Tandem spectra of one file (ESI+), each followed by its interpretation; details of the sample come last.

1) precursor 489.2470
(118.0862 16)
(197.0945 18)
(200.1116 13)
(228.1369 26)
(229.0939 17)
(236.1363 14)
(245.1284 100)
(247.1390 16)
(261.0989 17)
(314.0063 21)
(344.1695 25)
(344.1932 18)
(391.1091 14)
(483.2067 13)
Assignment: Ion formula C28H33N4O4+; adduct and structure open. A better scan would help confirm this. Eluted at 2.9 min.
Assigned peaks: 344.1932 C19H26N3O3+ loss of C9H7NO; 247.1390 C9H19N4O4+; 245.1284 C14H17N2O2+; 236.1363 C12H18N3O2+; 228.1369 C15H18NO+; 197.0945 C14H13O+; 118.0862 C5H12NO2+

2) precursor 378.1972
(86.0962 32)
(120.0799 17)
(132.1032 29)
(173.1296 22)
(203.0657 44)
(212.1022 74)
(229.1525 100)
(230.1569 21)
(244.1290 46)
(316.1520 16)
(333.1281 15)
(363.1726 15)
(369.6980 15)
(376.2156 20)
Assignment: Best ion formula, uncertain: C19H28N3O5+. This spectrum alone may not be enough to confirm it. Eluted at 2.9 min.
Assigned peaks: 316.1520 C18H22NO4+ loss of CH6N2O; 244.1290 C10H18N3O4+ loss of C9H10O; 229.1525 C11H21N2O3+ loss of C8H7NO2; 212.1022 C9H14N3O3+ loss of C10H14O2; 203.0657 C7H11N2O5+ loss of C12H17N; 173.1296 C8H17N2O2+; 132.1032 C6H14NO2+; 120.0799 C8H10N+; 86.0962 C5H12N+
Chance of each structure for C19H27N3O5 [M+H]+: Tyr-Pro-Val, CC(C)C(NC(=O)C1CCCN1C(=O)C(N)Cc1ccc(O)cc1)C(=O)O 0.40; none of these 0.60

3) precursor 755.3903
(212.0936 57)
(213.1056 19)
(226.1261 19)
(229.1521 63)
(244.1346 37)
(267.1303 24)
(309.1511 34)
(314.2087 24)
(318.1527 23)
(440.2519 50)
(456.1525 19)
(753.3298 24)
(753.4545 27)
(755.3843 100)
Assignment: C33H55N8O12+; most likely C33H54N8O12 as [M+H]+. No structure assigned. A better scan would help confirm this. Eluted at 2.9 min.

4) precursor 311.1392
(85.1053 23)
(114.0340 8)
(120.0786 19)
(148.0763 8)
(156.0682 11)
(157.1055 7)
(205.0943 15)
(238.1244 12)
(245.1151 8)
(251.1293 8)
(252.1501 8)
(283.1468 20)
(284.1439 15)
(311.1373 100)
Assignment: Best ion formula, uncertain: C18H19N2O3+. A better scan would help confirm this. Eluted at 2.9 min.

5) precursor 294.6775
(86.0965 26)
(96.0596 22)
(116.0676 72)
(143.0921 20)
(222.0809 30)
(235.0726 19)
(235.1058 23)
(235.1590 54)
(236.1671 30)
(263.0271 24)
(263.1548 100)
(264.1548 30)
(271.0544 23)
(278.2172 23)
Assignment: Low-mass fragments fit 86.0965 C5H12N+. Possible markers: 86.0965 (leucine or isoleucine immonium). No confident formula. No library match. Eluted at 2.9 min.

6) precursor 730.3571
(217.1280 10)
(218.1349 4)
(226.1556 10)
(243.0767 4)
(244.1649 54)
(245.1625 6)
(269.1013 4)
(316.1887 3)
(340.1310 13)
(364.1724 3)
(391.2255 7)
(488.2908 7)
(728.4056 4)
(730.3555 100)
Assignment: C35H52N7O8S+; most likely C35H51N7O8S as [M+H]+. No structure assigned. Eluted at 3.0 min.
Assigned peaks: 730.3555 C35H52N7O8S+ (precursor); 244.1649 C11H22N3O3+; 217.1280 C8H17N4O3+
Chance of each structure for C35H51N7O8S [M+H]+: CSCCC(NC(=O)C1CCC(=O)N1)C(=O)N1CCCC1C(=O)NC(Cc1ccccc1)C(=O)N1CCCC1C(=O)NC(CCCCN)C(=O)O (in silico) 0.23; none of these 0.77

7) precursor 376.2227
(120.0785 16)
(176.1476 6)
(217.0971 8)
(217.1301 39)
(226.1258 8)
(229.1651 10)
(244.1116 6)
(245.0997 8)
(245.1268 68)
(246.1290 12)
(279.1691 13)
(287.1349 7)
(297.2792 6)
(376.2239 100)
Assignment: C20H30N3O4+; most likely C20H29N3O4 as [M+H]+. No structure assigned. A better scan would help confirm this. Eluted at 3.0 min.
Assigned peaks: 376.2239 C20H30N3O4+ (precursor); 287.1349 C16H19N2O3+ loss of C4H11NO; 279.1691 C15H23N2O3+ loss of C5H7NO; 245.1268 C14H17N2O2+ loss of C6H13NO2; 244.1116 C18H14N+ loss of C2H16N2O4; 217.0971 C12H13N2O2+ loss of C8H17NO2; 120.0785 C8H10N+
Chance of each structure for C20H29N3O4 [M+H]+: Phe-Pro-Ile, CCC(C)C(NC(=O)C1CCCN1C(=O)C(N)Cc1ccccc1)C(=O)O 0.31; none of these 0.69

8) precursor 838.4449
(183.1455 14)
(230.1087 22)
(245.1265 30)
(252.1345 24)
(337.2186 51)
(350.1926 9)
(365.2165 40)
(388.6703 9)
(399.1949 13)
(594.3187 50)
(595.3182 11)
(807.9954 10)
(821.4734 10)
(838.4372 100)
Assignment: C41H60N9O10+; most likely C41H59N9O10 as [M+H]+. No structure assigned. A better scan would help confirm this. Eluted at 3.0 min.
Chance of each structure for C41H59N9O10 [M+H]+: CCC(C)C(NC(=O)C1CCCN1C(=O)CNC(=O)C1CCCN1C(=O)C(Cc1ccccc1)NC(=O)C1CCCN1)C(=O)N1CCCC1C(=O)NC(CC(N)=O)C(=O)O 0.35; CC(C)CC(NC(=O)C1CCCN1C(=O)CNC(=O)C1CCCN1C(=O)C(Cc1ccccc1)NC(=O)C1CCCN1)C(=O)N1CCCC1C(=O)NC(CC(N)=O)C(=O)O (in silico) 0.03; none of these 0.62

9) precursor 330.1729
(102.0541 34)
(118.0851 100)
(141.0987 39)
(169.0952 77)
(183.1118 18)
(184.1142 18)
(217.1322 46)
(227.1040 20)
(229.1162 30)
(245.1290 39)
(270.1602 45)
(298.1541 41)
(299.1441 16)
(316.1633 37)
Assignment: Mass differences fit C6H10O4 to 184.1142. Low-mass fragments fit 118.0851 C5H12NO2+, 102.0541 C4H8NO2+. No confident formula. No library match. Eluted at 3.0 min.

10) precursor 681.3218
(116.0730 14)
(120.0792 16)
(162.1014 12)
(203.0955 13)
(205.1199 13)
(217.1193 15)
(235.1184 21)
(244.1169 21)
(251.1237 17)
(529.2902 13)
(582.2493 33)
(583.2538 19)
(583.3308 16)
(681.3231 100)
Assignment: C32H46N6NaO9+; most likely C32H46N6O9 as [M+Na]+. No structure assigned. Likely class: Carboxylic acids and derivatives. Another ion of the same compound would help confirm this. Eluted at 3.0 min.

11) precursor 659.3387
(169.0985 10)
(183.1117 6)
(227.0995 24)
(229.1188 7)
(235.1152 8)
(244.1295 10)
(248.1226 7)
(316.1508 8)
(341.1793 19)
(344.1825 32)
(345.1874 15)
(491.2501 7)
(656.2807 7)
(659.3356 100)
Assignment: C32H47N6O9+; most likely C32H46N6O9 as [M+H]+. No structure assigned. Likely class: Carboxylic acids and derivatives. A better scan would help confirm this. Eluted at 3.1 min.
Assigned peaks: 659.3356 C32H47N6O9+ (precursor); 248.1226 C9H18N3O5+; 183.1117 C9H15N2O2+; 169.0985 C8H13N2O2+
Chance of each structure for C32H46N6O9 [M+H]+: CC(N)C(=O)N1CCCC1C(=O)NC(Cc1ccccc1)C(=O)N1CCCC1C(=O)NC(CCC(=O)O)C(=O)NC(C(=O)O)C(C)C (in silico) 0.20; none of these 0.80

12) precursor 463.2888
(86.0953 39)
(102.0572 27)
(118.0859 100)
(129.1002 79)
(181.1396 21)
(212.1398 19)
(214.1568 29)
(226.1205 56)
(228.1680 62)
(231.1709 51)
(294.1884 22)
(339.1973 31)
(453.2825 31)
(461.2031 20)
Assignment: Low-mass fragments fit 118.0859 C5H12NO2+, 86.0953 C5H12N+. Possible markers: 86.0953 (leucine or isoleucine immonium). No confident formula. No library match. Eluted at 3.1 min.

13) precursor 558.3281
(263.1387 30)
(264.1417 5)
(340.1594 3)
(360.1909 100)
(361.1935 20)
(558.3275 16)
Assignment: Likely CC(C)C(N)C(=O)NC(C(=O)N1CCCC1C(=O)N1CCCC1C(=O)NC(Cc1ccccc1)C(=O)O)C(C)C or a close isomer (C29H43N5O6, [M+H]+). Likely class: Polypeptides. Eluted at 3.1 min.
Assigned peaks: 558.3275 C29H44N5O6+ (precursor); 360.1909 C19H26N3O4+ loss of C10H18N2O2; 263.1387 C14H19N2O3+
Chance of each structure for C29H43N5O6 [M+H]+: CC(C)C(N)C(=O)NC(C(=O)N1CCCC1C(=O)N1CCCC1C(=O)NC(Cc1ccccc1)C(=O)O)C(C)C 0.75; none of these 0.25

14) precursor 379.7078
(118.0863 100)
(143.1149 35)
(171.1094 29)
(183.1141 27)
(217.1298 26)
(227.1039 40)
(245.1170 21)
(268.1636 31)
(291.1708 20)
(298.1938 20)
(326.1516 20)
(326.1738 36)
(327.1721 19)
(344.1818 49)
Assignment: Low-mass fragments fit 118.0863 C5H12NO2+. No confident formula. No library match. Eluted at 3.2 min.

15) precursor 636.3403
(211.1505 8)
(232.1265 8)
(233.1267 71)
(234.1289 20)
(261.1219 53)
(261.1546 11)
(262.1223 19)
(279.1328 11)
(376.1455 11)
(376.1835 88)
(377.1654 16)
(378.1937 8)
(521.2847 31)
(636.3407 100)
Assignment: C34H46N5O7+; most likely C34H45N5O7 as [M+H]+. No structure assigned. A better scan would help confirm this. Eluted at 3.2 min.
Assigned peaks: 636.3407 C34H46N5O7+ (precursor); 377.1654 C19H25N2O6+; 376.1455 C18H22N3O6+; 279.1328 C14H19N2O4+; 261.1546 C10H21N4O4+; 261.1219 C14H17N2O3+; 233.1267 C13H17N2O2+; 232.1265 C9H18N3O4+

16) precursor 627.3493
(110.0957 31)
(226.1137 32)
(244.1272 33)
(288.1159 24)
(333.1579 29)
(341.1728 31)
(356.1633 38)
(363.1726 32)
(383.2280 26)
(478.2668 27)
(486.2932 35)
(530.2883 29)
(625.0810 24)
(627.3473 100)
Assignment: [M+H]+ of C32H46N6O7; a weak lead is Isoleucine, L-prolyl-phenylalanyl-prolylglycyl-prolyl-, CCC(C)C(NC(=O)C1CCCN1C(=O)CNC(=O)C1CCCN1C(=O)C(Cc1ccccc1)NC(=O)C1CCCN1)C(=O)O or something close to it. A better scan would help confirm this. Eluted at 3.2 min.
Assigned peaks: 627.3473 C32H47N6O7+ (precursor); 530.2883 C28H40N3O7+ loss of C4H7N3; 288.1159 C11H18N3O6+; 244.1272 C10H18N3O4+; 226.1137 C5H16N5O5+; 110.0957 C7H12N+
Chance of each structure for C32H46N6O7 [M+H]+: Isoleucine, L-prolyl-phenylalanyl-prolylglycyl-prolyl-, CCC(C)C(NC(=O)C1CCCN1C(=O)CNC(=O)C1CCCN1C(=O)C(Cc1ccccc1)NC(=O)C1CCCN1)C(=O)O 0.62; none of these 0.38

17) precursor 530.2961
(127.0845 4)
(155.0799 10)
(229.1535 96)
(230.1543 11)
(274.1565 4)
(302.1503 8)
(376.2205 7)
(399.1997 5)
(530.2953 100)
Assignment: [M+H]+ of C27H39N5O6; a weak lead is CCC(C)C(NC(=O)C1CCCN1C(=O)CNC(=O)C1CCCN1C(=O)C(N)Cc1ccccc1)C(=O)O or something close to it. Likely class: Polypeptides. Eluted at 3.2 min.
Assigned peaks: 530.2953 C27H40N5O6+ (precursor); 399.1997 C21H27N4O4+ loss of C6H13NO2; 302.1503 C16H20N3O3+; 229.1535 C11H21N2O3+; 155.0799 C7H11N2O2+
Chance of each structure for C27H39N5O6 [M+H]+: CCC(C)C(NC(=O)C1CCCN1C(=O)CNC(=O)C1CCCN1C(=O)C(N)Cc1ccccc1)C(=O)O 0.36; CC(C)CC(NC(=O)C1CCCN1C(=O)CNC(=O)C1CCCN1C(=O)C(N)Cc1ccccc1)C(=O)O (in silico) 0.08; CCC(C)C(NC(=O)C1CCCN1C(=O)C(Cc1ccccc1)NC(=O)C1CCCN1C(=O)CN)C(=O)O 0.04; none of these 0.52

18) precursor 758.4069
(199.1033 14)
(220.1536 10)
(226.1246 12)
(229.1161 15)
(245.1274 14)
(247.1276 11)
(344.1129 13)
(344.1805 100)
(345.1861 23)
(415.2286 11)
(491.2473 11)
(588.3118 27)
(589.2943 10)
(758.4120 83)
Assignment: C37H56N7O10+; most likely C37H55N7O10 as [M+H]+. No structure assigned. A better scan would help confirm this. Eluted at 3.2 min.
Assigned peaks: 245.1274 C14H17N2O2+; 199.1033 C4H15N4O5+
Chance of each structure for C37H55N7O10 [M+H]+: CC(NC(=O)C(N)C(C)C)C(=O)N1CCCC1C(=O)NC(Cc1ccccc1)C(=O)N1CCCC1C(=O)NC(CCC(=O)O)C(=O)NC(C(=O)O)C(C)C (in silico) 0.18; none of these 0.82

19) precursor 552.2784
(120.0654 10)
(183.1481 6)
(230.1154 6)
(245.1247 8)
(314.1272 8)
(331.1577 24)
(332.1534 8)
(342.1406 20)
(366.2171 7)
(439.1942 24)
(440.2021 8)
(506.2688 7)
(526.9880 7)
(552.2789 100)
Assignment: [M+Na]+ of C27H39N5O6; a weak lead is CCC(C)C(NC(=O)C1CCCN1C(=O)C(Cc1ccccc1)NC(=O)C1CCCN1C(=O)CN)C(=O)O or something close to it. A better scan would help confirm this. Eluted at 3.2 min.
Assigned peaks: 552.2789 C27H39N5NaO6+ (precursor); 506.2688 C26H37N5NaO4+ loss of CH2O2; 314.1272 C18H17N3NaO+; 120.0654 C4H10NO3+
Chance of each structure for C27H39N5O6 [M+Na]+: CCC(C)C(NC(=O)C1CCCN1C(=O)C(Cc1ccccc1)NC(=O)C1CCCN1C(=O)CN)C(=O)O 0.35; CC(C)CC(NC(=O)C1CCCN1C(=O)C(Cc1ccccc1)NC(=O)C1CCCN1C(=O)CN)C(=O)O 0.08; none of these 0.57

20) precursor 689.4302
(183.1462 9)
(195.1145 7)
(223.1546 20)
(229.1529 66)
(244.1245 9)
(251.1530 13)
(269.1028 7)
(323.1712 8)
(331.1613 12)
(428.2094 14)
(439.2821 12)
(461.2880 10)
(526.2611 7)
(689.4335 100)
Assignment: C34H57N8O7+; most likely C34H56N8O7 as [M+H]+. No structure assigned. A better scan would help confirm this. Eluted at 3.3 min.
Assigned peaks: 689.4335 C34H57N8O7+ (precursor); 251.1530 C17H19N2+; 244.1245 C5H18N5O6+; 195.1145 C15H15+
Chance of each structure for C34H56N8O7 [M+H]+: CC(C)CC(NC(=O)C1CCCN1C(=O)C(CC(C)C)NC(=O)C1CCCN1C(=O)C(CC(C)C)NC(=O)C(N)Cc1cnc[nH]1)C(=O)O 0.22; none of these 0.78

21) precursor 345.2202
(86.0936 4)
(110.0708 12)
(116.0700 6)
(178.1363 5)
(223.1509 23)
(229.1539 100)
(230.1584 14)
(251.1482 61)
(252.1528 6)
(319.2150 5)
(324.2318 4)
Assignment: Low-mass fragments fit 116.0700 C5H10NO2+. Candidate ion formulas, none certain: C17H33N2O3S+ (score 0.16, explains 85%). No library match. Eluted at 3.3 min.

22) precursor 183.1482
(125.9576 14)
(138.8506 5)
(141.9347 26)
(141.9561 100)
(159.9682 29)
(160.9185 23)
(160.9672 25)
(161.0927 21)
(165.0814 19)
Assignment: Ion formula C10H19N2O+; adduct and structure open. A better scan would help confirm this. Much of the strong signal is not assigned to this ion. Eluted at 3.3 min.

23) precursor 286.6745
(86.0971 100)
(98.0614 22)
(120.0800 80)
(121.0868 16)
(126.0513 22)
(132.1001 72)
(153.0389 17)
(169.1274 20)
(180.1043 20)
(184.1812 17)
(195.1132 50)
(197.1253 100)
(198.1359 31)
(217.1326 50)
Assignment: Low-mass fragments fit 86.0971 C5H12N+. Possible markers: 86.0971 (leucine or isoleucine immonium). No confident formula. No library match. Eluted at 3.4 min.

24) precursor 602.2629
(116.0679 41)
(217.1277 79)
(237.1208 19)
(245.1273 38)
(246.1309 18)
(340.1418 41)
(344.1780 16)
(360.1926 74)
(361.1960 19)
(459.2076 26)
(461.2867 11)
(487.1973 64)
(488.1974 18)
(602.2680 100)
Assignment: Best ion formula, uncertain: C29H40N5O7S+. This spectrum alone may not be enough to confirm it. Eluted at 3.4 min.
Assigned peaks: 602.2680 C29H40N5O7S+ (precursor); 461.2867 C28H37N4O2+ loss of CH3NO5S; 245.1273 C14H17N2O2+; 217.1277 C8H17N4O3+

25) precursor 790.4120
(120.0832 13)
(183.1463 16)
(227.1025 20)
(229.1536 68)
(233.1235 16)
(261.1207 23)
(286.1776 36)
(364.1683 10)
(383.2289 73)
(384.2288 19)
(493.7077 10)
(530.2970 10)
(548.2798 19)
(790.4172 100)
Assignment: [M+H]+ of C41H55N7O9; a weak lead is CCC(C)C(NC(=O)C1CCCN1C(=O)CNC(=O)C1CCCN1C(=O)C(Cc1ccccc1)NC(=O)C1CCCN1C(=O)C(N)Cc1ccc(O)cc1)C(=O)O or something close to it. Eluted at 3.4 min.
Assigned peaks: 790.4172 C41H56N7O9+ (precursor); 233.1235 C8H17N4O4+; 229.1536 C11H21N2O3+
Chance of each structure for C41H55N7O9 [M+H]+: CCC(C)C(NC(=O)C1CCCN1C(=O)CNC(=O)C1CCCN1C(=O)C(Cc1ccccc1)NC(=O)C1CCCN1C(=O)C(N)Cc1ccc(O)cc1)C(=O)O 0.61; none of these 0.39

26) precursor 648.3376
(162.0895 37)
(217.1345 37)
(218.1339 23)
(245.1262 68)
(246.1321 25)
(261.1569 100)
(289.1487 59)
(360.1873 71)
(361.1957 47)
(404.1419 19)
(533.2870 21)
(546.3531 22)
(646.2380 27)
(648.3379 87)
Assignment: C35H46N5O7+; most likely C35H45N5O7 as [M+H]+. No structure assigned. A better scan would help confirm this. Eluted at 3.4 min.
Assigned peaks: 648.3379 C35H46N5O7+ (precursor); 404.1419 C19H22N3O7+; 289.1487 C11H21N4O5+; 217.1345 C13H17N2O+

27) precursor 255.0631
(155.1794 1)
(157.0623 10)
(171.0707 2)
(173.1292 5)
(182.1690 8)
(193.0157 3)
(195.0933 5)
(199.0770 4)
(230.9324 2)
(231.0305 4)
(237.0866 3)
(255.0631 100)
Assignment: Ion formula C15H11O4+; adduct and structure open. A better scan would help confirm this. Eluted at 3.5 min.

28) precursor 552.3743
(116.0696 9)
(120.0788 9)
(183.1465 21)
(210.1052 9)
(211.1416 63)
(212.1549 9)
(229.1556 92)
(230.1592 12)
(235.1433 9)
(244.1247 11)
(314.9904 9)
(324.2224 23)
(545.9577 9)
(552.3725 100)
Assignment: Best ion formula, uncertain: C28H50N5O6+. Eluted at 3.5 min.
Assigned peaks: 552.3725 C28H50N5O6+ (precursor); 324.2224 C12H30N5O5+; 244.1247 C5H18N5O6+; 235.1433 C13H19N2O2+; 120.0788 C8H10N+; 116.0696 C5H10NO2+
Chance of each structure for C28H49N5O6 [M+H]+: CCC(C)C(N)C(=O)N1CCCC1C(=O)NC(C(=O)N1CCCC1C(=O)NC(C(=O)O)C(C)CC)C(C)CC (in silico) 0.18; none of these 0.82

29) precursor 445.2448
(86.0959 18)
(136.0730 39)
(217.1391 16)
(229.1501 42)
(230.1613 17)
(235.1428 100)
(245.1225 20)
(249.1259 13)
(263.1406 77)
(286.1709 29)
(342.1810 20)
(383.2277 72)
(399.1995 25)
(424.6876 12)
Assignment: Mass differences fit C2H6O to 399.1995. Low-mass fragments fit 86.0959 C5H12N+. Possible markers: 86.0959 (leucine or isoleucine immonium). No confident formula. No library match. Eluted at 3.6 min.

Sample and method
Sample origin: Staphylococcus aureus
Mass spectrometer: maXis
Extract: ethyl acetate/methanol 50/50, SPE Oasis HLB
Clinical group: atopic dermatitis
Material: bacterial isolate extract
Project: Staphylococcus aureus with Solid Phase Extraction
Tags: metabolomics, LC-MS
